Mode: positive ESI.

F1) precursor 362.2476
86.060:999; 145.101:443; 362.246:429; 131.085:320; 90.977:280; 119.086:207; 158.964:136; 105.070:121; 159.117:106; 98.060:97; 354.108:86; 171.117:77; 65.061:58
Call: Tentative formulas, best first: C25H32NO+ (score 0.87, explains 73%). If right, neutral C25H31NO, [M+H]+. Assuming C25H32NO+: main product ions: 171.117 C13H15+, 159.117 C12H15+, 145.101 C11H13+, 131.085 C10H11+, 119.086 C9H11+, 105.070 C8H9+, 98.060 C5H8NO+, 86.060 C4H8NO+. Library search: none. Observed at 7.1 min.

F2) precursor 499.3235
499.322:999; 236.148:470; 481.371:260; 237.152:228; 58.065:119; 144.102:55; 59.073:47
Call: Small ions: 144.102 C7H14NO2+, 58.065 C3H8N+. No confident formula. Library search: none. Observed at 6.5 min.

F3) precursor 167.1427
84.960:999; 107.085:821 C8H11+ (C3H8O lost); 67.054:803 C5H7+ (C6H12O lost); 81.070:737 C6H9+ (C5H10O lost); 93.070:413 C7H9+ (C4H10O lost); 167.143:323 C11H19O+ precursor; 83.049:313 C5H7O+ (C6H12 lost); 79.054:293 C6H7+ (C5H12O lost); 121.101:249 C9H13+ (C2H6O lost); 102.970:214; 149.132:213 C11H17+ (H2O lost); 97.065:191 C6H9O+ (C5H10 lost); 55.018:144 C3H3O+ (C8H16 lost); 149.096:143; 95.085:137 C7H11+ (C4H8O lost); 83.086:133 C6H11+ (C5H8O lost); 85.065:132 C5H9O+ (C6H10 lost); 69.070:125 C5H9+ (C6H10O lost); 55.055:111 C4H7+ (C7H12O lost); 131.085:84; 120.981:84; 99.080:68 C6H11O+ (C5H8 lost)
Call: Ion formula C11H19O+; adduct and structure open. Observed at 6.1 min.

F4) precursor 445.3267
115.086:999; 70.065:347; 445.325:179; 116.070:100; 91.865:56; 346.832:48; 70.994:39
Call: Tentative formulas, best first: C23H45N2O6+ (score 0.75, explains 74%). If right, neutral C23H44N2O6, [M+H]+. Assuming C23H45N2O6+: fragment formulas: 116.070 C5H10NO2+, 115.086 C5H11N2O+, 70.065 C4H8N+. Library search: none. Observed at 4.1 min.

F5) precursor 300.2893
62.060:999 C2H8NO+; 283.264:106; 300.290:87 C18H38NO2+ precursor; 57.070:84 C4H9+; 267.198:68
Call: [M+H]+ of C18H37NO2; probably Palmitoylethanolamide, CCCCCCCCCCCCCCCC(=O)NCCO or a near isomer. Observed at 7.3 min.
Structure candidates for C18H37NO2 [M+H]+, most likely first: Palmitoylethanolamide, CCCCCCCCCCCCCCCC(=O)NCCO 21%; other 79%

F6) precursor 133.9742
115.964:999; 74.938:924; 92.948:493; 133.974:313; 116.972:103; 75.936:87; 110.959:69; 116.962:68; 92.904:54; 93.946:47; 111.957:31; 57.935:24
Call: Likely inorganic or metal-containing ion. Observed at 0.2 min.

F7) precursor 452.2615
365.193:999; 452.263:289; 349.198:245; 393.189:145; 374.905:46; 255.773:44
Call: Precursor loses C3H9N to 393.189. Tentative formulas, best first: C22H39NNaO7+ (score 0.27, explains 82%). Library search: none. Observed at 4.0 min.

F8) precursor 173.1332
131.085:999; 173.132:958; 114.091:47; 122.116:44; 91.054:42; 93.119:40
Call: Precursor loses C3H6 to 131.085. Small ions: 131.085 C10H11+. No confident formula. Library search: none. Observed at 9.3 min.

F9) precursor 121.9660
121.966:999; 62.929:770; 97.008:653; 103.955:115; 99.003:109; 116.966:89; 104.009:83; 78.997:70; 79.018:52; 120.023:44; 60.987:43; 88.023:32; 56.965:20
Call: Precursor loses H2O to 103.955. No confident formula. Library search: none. Observed at 0.8 min.

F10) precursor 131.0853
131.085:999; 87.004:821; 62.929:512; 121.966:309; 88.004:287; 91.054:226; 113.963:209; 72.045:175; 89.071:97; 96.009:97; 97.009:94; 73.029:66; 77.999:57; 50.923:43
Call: Ion formula C10H11+; adduct and structure open. Possibly formed in the source. Some main peaks are unassigned, so the spectrum may be mixed. Observed at 8.8 min.

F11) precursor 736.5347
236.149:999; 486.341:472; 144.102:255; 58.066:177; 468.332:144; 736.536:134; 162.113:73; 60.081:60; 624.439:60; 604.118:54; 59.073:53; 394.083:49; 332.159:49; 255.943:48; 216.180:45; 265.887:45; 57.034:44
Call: Tentative formulas, best first: C42H74NO9+ (score 0.77, explains 68%). If right, neutral C42H73NO9, [M+H]+. Assuming C42H74NO9+: main product ions: 486.341 C26H48NO7+, 468.332 C26H46NO6+, 236.149 C10H22NO5+, 162.113 C7H16NO3+, 144.102 C7H14NO2+, 60.081 C3H10N+, 58.066 C3H8N+, 57.034 C3H5O+. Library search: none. Observed at 7.5 min.

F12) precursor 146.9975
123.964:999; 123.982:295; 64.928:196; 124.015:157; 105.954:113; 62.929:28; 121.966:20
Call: Likely inorganic or metal-containing ion. Observed at 0.7 min.

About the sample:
Source given for the study: environmental samples
Acquired on: Q Exactive
Preparation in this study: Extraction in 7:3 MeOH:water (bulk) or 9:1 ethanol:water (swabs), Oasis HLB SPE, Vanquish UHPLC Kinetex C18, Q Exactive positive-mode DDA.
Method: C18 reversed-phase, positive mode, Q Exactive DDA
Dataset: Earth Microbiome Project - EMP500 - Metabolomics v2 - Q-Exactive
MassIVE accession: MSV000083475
